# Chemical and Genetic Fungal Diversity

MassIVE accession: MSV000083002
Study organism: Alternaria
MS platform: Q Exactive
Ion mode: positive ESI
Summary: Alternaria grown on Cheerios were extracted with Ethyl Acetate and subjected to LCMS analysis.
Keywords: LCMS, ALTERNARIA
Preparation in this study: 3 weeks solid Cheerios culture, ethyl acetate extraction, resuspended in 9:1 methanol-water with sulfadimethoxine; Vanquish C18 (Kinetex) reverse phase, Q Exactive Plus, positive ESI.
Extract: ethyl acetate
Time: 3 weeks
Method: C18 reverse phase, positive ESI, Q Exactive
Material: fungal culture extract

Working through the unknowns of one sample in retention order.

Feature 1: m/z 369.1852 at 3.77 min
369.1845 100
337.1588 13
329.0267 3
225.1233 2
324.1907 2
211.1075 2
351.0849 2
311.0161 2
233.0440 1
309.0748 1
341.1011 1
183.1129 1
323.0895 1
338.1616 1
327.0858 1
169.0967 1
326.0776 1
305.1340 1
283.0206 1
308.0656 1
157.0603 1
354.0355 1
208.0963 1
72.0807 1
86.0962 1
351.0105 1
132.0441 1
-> [M+Na]+ of C13H26N6O5; best candidate, uncertain: COCNc1nc(N(COC)COC)nc(N(COC)COC)n1. Another ion of the same compound would help confirm this.
Fragment ions: m/z 72.0807 C4H10N+; m/z 86.0962 C5H12N+; m/z 132.0441 C8H6NO+; m/z 157.0603 C6H9N2O3+; m/z 169.0967 C8H13N2O2+; m/z 183.1129 C9H15N2O2+ (loss of C4H11N4NaO3); m/z 211.1075 C10H15N2O3+ (loss of C3H11N4NaO2); m/z 225.1233 C11H17N2O3+ (loss of C2H9N4NaO2); m/z 337.1588 C12H22N6NaO4+ (loss of CH4O); m/z 369.1845 C13H26N6NaO5+ precursor

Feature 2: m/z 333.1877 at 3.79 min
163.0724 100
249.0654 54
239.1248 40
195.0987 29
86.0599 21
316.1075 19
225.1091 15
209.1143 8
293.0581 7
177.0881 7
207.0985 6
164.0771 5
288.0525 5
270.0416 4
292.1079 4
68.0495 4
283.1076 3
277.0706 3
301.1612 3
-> Likely formula C12H24N6O5 ([M+H]+, ion C12H25N6O5+).
Structure candidates for C12H24N6O5 [M+H]+, most likely first: COCN(COC)c1nc(NCO)nc(N(COC)COC)n1, p=0.47; COCNc1nc(N(CO)COC)nc(N(COC)COC)n1, p=0.30; other, p=0.23
Fragment ions: m/z 86.0599 C4H8NO+; m/z 163.0724 C6H7N6+ (loss of C6H18O5); m/z 177.0881 C7H9N6+ (loss of C5H16O5); m/z 239.1248 C9H15N6O2+ (loss of C3H10O3)

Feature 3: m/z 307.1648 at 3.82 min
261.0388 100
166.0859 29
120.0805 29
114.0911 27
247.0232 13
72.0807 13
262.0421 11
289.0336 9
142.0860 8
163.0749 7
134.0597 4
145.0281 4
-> Ion formula C16H23N2O4+; adduct and structure open. Some main peaks are unassigned, so the spectrum may be mixed.

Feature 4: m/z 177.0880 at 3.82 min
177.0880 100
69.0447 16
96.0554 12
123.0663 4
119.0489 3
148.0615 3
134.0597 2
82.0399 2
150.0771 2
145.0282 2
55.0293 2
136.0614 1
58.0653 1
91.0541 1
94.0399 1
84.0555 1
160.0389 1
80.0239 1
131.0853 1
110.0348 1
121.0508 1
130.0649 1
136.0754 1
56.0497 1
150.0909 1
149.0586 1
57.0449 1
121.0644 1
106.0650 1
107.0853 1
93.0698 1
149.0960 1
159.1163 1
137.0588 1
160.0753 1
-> Likely formula C7H8N6 ([M+H]+, ion C7H9N6+).
Fragment ions: m/z 55.0293 C2H3N2+ (loss of C5H6N4); m/z 56.0497 C3H6N+ (loss of C4H3N5); m/z 57.0449 C2H5N2+ (loss of C5H4N4); m/z 69.0447 C3H5N2+ (loss of C4H4N4); m/z 80.0239 C3H2N3+ (loss of C4H7N3); m/z 82.0399 C3H4N3+ (loss of C4H5N3); m/z 84.0555 C3H6N3+ (loss of C4H3N3); m/z 94.0399 C4H4N3+ (loss of C3H5N3); m/z 96.0554 C4H6N3+ (loss of C3H3N3); m/z 123.0663 C5H7N4+ (loss of C2H2N2); m/z 136.0614 C5H6N5+ (loss of C2H3N); m/z 148.0615 C6H6N5+ (loss of CH3N); m/z 150.0771 C6H8N5+ (loss of HCN); m/z 177.0880 C7H9N6+ precursor

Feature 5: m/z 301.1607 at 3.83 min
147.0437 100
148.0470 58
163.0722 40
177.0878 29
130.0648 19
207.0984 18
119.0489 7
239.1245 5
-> Likely formula C11H20N6O4 ([M+H]+, ion C11H21N6O4+). A better scan would help confirm this.
Structure candidates, most likely first: COCNc1nc(N(CO)COC)nc(N(CO)COC)n1 as [M+H-H2O]+, p=0.13; COCNc1nc(NC(C)=O)nc(N(COC)COC)n1 as [M+H]+, p=0.05; COCN(CO)c1nc(NCO)nc(N(COC)COC)n1 as [M+H-H2O]+, p=0.05; COCNc1nc(N(C)COC)nc(N(C=O)COC)n1 as [M+H]+, p=0.03; other, p=0.74
Fragment ions: m/z 163.0722 C6H7N6+ (loss of C5H14O4); m/z 207.0984 C8H11N6O+ (loss of C3H10O3); m/z 239.1245 C9H15N6O2+ (loss of C2H6O2)

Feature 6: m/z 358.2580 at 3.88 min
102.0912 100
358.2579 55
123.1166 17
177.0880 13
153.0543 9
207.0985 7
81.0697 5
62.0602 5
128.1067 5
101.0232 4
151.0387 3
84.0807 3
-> Ion formula probably C19H36NO5+.
Structure candidates for C19H35NO5 [M+H]+, most likely first: CCCCOC(=O)CCC(=O)OC1CC(C)(C)N(CCO)C(C)(C)C1 (in silico), p=0.12; other, p=0.88
Fragment ions: m/z 62.0602 C2H8NO+; m/z 81.0697 C6H9+; m/z 101.0232 C4H5O3+; m/z 102.0912 C5H12NO+; m/z 123.1166 C9H15+; m/z 128.1067 C7H14NO+; m/z 153.0543 C8H9O3+; m/z 358.2579 C19H36NO5+ precursor

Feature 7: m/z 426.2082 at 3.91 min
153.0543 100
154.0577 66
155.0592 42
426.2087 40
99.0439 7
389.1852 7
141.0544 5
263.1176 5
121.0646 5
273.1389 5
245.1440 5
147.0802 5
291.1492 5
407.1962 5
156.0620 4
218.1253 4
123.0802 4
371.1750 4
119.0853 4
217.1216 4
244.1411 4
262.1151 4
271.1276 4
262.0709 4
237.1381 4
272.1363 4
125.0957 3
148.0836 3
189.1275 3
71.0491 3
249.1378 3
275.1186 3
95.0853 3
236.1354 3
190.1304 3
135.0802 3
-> Small ions: 153.0543 C8H9O3+, 141.0544 C7H9O3+, 121.0646 C8H9O+, 99.0439 C5H7O2+.

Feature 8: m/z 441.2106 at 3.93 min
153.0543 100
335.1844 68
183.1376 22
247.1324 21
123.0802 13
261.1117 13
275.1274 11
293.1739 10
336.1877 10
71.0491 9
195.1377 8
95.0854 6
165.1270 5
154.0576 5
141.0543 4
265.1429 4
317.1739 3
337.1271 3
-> Ion formula probably C21H30N4NaO5+. A better scan would help confirm this.
Fragment ions: m/z 71.0491 C4H7O+; m/z 95.0854 C7H11+; m/z 123.0802 C8H11O+; m/z 153.0543 C8H9O3+; m/z 165.1270 C11H17O+; m/z 183.1376 C11H19O2+; m/z 195.1377 C12H19O2+; m/z 247.1324 C15H19O3+ (loss of C6H11N4NaO2); m/z 261.1117 C15H17O4+ (loss of C6H13N4NaO); m/z 275.1274 C16H19O4+ (loss of C5H11N4NaO)

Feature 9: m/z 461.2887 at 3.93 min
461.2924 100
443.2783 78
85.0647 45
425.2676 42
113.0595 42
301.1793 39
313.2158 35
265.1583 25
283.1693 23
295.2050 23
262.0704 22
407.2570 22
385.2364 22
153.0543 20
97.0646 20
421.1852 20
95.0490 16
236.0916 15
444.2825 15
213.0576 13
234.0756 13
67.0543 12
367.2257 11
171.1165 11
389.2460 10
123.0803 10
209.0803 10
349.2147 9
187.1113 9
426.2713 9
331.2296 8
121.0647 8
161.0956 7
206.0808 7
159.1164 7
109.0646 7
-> Neutral losses: H2O to 443.2783, 2 H2O to 425.2676, 3 H2O to 407.2570. Small ions: 171.1165 C13H15+, 159.1164 C12H15+, 153.0543 C8H9O3+, 123.0803 C8H11O+, 121.0647 C8H9O+, 113.0595 C6H9O2+, 109.0646 C7H9O+, 97.0646 C6H9O+, 95.0490 C6H7O+, 85.0647 C5H9O+, 67.0543 C5H7+.

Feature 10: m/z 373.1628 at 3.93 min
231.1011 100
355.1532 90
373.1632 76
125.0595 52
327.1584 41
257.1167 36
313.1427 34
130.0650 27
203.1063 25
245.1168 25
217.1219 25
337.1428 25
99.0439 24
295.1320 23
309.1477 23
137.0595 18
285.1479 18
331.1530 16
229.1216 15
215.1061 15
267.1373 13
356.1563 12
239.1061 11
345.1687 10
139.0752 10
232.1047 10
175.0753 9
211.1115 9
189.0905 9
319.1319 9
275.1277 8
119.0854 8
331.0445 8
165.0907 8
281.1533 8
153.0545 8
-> Ion formula probably C21H25O6+. Another ion of the same compound would help confirm this.
Fragment ions: m/z 99.0439 C5H7O2+; m/z 119.0854 C9H11+; m/z 125.0595 C7H9O2+; m/z 137.0595 C8H9O2+; m/z 139.0752 C8H11O2+; m/z 153.0545 C8H9O3+; m/z 165.0907 C10H13O2+; m/z 175.0753 C11H11O2+ (loss of C10H14O4); m/z 189.0905 C12H13O2+ (loss of C9H12O4); m/z 203.1063 C13H15O2+ (loss of C8H10O4); m/z 211.1115 C15H15O+ (loss of C6H10O5); m/z 215.1061 C14H15O2+ (loss of C7H10O4); m/z 217.1219 C14H17O2+ (loss of C7H8O4); m/z 229.1216 C15H17O2+ (loss of C6H8O4); m/z 231.1011 C14H15O3+ (loss of C7H10O3); m/z 239.1061 C16H15O2+ (loss of C5H10O4); m/z 245.1168 C15H17O3+ (loss of C6H8O3); m/z 257.1167 C16H17O3+ (loss of C5H8O3); m/z 267.1373 C18H19O2+ (loss of C3H6O4); m/z 275.1277 C16H19O4+ (loss of C5H6O2); m/z 281.1533 C19H21O2+ (loss of C2H4O4); m/z 285.1479 C18H21O3+ (loss of C3H4O3); m/z 295.1320 C19H19O3+ (loss of C2H6O3); m/z 309.1477 C20H21O3+ (loss of CH2O2 + H2O); m/z 313.1427 C19H21O4+ (loss of C2H4O2); m/z 319.1319 C21H19O3+ (loss of 3 H2O); m/z 327.1584 C20H23O4+ (loss of CH2O2); m/z 331.1530 C19H23O5+ (loss of C2H2O); m/z 337.1428 C21H21O4+ (loss of 2 H2O); m/z 345.1687 C20H25O5+ (loss of CO); m/z 355.1532 C21H23O5+ (loss of H2O); m/z 373.1632 C21H25O6+ precursor

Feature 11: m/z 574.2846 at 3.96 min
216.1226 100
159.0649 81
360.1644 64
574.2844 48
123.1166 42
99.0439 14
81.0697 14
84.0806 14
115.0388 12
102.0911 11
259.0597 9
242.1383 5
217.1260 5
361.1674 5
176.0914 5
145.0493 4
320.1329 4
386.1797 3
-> Ion formula probably C27H44NO12+.
Fragment ions: m/z 81.0697 C6H9+; m/z 84.0806 C5H10N+; m/z 99.0439 C5H7O2+; m/z 102.0911 C5H12NO+; m/z 115.0388 C5H7O3+; m/z 123.1166 C9H15+; m/z 145.0493 C6H9O4+; m/z 159.0649 C7H11O4+; m/z 176.0914 C7H14NO4+; m/z 216.1226 C10H18NO4+; m/z 242.1383 C12H20NO4+; m/z 259.0597 C14H11O5+; m/z 360.1644 C16H26NO8+; m/z 574.2844 C27H44NO12+ precursor

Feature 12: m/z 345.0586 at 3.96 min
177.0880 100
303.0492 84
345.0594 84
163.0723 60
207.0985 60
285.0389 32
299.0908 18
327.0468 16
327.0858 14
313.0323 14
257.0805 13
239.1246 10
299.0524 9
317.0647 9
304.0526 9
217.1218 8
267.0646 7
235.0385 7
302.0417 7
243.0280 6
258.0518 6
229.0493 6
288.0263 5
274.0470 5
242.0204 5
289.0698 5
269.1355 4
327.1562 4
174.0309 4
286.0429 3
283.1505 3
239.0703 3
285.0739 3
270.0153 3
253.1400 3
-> Ion formula probably C15H14NaO8+. A better scan would help confirm this.

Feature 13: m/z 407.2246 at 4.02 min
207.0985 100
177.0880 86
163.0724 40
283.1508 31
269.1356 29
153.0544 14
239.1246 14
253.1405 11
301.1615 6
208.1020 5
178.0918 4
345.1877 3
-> Likely formula C15H30N6O7 ([M+H]+, ion C15H31N6O7+).
Structure candidates for C15H30N6O7 [M+H]+, most likely first: COCOCN(COC)c1nc(N(CO)COC)nc(N(COC)COC)n1, p=0.49; other, p=0.51
Fragment ions: m/z 153.0544 C8H9O3+; m/z 163.0724 C6H7N6+; m/z 177.0880 C7H9N6+; m/z 207.0985 C8H11N6O+; m/z 269.1356 C12H19N3O4+•; m/z 301.1615 C11H21N6O4+ (loss of C4H10O3)

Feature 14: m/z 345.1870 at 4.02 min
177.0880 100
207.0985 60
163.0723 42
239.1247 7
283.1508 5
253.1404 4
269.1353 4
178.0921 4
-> Ion formula probably C13H25N6O5+. Another ion of the same compound would help confirm this.
Fragment ions: m/z 163.0723 C6H7N6+ (loss of C7H18O5); m/z 177.0880 C7H9N6+ (loss of C6H16O5); m/z 239.1247 C9H15N6O2+ (loss of C4H10O3); m/z 253.1404 C10H17N6O2+ (loss of C3H8O3); m/z 283.1508 C11H19N6O3+ (loss of C2H6O2)

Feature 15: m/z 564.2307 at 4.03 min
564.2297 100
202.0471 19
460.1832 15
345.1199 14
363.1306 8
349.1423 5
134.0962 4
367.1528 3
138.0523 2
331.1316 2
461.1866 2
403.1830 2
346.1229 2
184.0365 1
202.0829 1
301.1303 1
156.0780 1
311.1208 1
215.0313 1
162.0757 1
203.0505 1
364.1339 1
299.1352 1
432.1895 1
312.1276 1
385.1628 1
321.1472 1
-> Likely formula C28H35N3O8 ([M+Na]+, ion C28H35N3NaO8+).
Fragment ions: m/z 134.0962 C9H12N+; m/z 138.0523 C5H9NNaO2+; m/z 156.0780 C9H11NNa+; m/z 162.0757 C6H12NO4+; m/z 184.0365 C9H7NNaO2+; m/z 202.0471 C9H9NNaO3+; m/z 202.0829 C10H13NNaO2+; m/z 215.0313 C10H8NaO4+; m/z 301.1303 C18H18N2NaO+; m/z 311.1208 C12H20N2NaO6+; m/z 331.1316 C22H19O3+; m/z 345.1199 C19H18N2NaO3+; m/z 349.1423 C22H21O4+; m/z 363.1306 C19H20N2NaO4+; m/z 367.1528 C22H23O5+ (loss of C6H12N3NaO3); m/z 403.1830 C19H28N2NaO6+ (loss of C9H7NO2); m/z 460.1832 C24H27N3NaO5+ (loss of C4H8O3); m/z 564.2297 C28H35N3NaO8+ precursor
